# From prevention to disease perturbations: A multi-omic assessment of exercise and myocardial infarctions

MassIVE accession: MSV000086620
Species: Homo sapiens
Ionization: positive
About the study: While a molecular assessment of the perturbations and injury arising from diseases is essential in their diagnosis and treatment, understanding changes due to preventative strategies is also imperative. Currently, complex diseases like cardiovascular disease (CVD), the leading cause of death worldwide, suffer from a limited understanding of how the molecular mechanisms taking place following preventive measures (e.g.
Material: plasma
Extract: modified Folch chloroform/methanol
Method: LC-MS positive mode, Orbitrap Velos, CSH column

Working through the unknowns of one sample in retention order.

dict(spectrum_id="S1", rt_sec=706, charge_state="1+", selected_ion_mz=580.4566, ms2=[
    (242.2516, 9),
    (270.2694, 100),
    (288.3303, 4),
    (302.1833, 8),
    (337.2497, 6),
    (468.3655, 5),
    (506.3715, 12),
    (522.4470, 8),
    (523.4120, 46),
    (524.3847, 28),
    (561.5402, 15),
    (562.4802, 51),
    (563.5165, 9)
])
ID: Best ion formula, uncertain: C34H62NO6+. A better scan would help confirm this. Much of the strong signal is not assigned to this ion.

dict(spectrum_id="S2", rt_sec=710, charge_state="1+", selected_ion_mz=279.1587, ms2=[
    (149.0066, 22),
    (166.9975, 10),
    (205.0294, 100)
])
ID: Best ion formula, uncertain: C16H23O4+. A better scan would help confirm this. Much of the strong signal is not assigned to this ion.

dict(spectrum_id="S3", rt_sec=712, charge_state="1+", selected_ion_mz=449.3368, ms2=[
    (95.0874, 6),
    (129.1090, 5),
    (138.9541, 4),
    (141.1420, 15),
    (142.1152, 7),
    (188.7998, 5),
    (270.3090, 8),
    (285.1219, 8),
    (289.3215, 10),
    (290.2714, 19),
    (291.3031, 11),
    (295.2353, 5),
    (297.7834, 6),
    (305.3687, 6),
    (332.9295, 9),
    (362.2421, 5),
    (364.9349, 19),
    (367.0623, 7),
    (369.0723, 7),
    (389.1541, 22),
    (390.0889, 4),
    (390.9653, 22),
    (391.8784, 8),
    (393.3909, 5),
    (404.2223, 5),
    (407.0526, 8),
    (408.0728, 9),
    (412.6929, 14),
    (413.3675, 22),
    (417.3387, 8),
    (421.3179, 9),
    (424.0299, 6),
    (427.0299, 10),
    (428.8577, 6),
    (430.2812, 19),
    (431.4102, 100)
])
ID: Best ion formula, uncertain: C26H45N2O4+. A better scan would help confirm this. Much of the strong signal is not assigned to this ion.

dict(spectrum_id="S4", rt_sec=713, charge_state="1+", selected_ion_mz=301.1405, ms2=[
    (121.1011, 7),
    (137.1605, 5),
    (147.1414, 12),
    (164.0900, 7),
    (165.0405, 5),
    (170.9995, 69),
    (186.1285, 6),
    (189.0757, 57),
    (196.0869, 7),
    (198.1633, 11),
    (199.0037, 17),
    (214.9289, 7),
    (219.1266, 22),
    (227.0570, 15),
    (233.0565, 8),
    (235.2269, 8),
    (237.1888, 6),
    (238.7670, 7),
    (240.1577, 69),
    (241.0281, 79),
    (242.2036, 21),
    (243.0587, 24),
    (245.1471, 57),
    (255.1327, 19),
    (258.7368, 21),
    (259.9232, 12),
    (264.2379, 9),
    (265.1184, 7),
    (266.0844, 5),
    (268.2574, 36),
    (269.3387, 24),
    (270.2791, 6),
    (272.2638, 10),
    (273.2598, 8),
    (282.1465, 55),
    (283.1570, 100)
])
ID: The ion is C16H22NaO4+. A better scan would help confirm this.

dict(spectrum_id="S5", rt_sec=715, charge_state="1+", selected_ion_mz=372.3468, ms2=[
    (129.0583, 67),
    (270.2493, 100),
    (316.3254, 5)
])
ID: Best ion formula, uncertain: C22H46NO3+. A better scan would help confirm this. Much of the strong signal is not assigned to this ion.

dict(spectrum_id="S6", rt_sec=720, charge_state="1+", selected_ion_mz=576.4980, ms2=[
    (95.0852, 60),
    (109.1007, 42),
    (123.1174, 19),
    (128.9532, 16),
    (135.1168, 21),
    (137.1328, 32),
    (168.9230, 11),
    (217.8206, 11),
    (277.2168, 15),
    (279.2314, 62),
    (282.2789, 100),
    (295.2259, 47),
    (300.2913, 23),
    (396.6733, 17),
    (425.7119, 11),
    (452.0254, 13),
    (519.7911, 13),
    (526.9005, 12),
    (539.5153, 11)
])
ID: Best ion formula, uncertain: C36H66NO4+.
Annotated peaks: 95.0852 = C7H11+; 109.1007 = C8H13+; 123.1174 = C9H15+; 135.1168 = C10H15+; 137.1328 = C10H17+; 277.2168 = C18H29O2+; 279.2314 = C18H31O2+; 282.2789 = C18H36NO+; 295.2259 = C18H31O3+

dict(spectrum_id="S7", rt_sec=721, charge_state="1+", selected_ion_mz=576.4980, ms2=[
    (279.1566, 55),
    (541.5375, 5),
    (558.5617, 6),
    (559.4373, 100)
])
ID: Best ion formula, uncertain: C36H66NO4+. A better scan would help confirm this. Much of the strong signal is not assigned to this ion.

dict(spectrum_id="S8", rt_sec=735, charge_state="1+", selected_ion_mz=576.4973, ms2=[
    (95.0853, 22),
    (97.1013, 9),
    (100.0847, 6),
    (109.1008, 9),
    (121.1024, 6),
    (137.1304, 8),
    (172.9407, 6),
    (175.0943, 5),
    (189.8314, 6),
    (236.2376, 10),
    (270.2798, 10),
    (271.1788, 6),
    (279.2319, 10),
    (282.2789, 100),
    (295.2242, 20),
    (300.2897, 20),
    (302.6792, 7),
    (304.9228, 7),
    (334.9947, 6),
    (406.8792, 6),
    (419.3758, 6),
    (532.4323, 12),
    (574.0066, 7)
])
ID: Best ion formula, uncertain: C36H66NO4+.
Annotated peaks: 95.0853 = C7H11+; 97.1013 = C7H13+; 109.1008 = C8H13+; 236.2376 = C16H30N+; 270.2798 = C17H36NO+; 279.2319 = C18H31O2+; 282.2789 = C18H36NO+; 300.2897 = C18H38NO2+
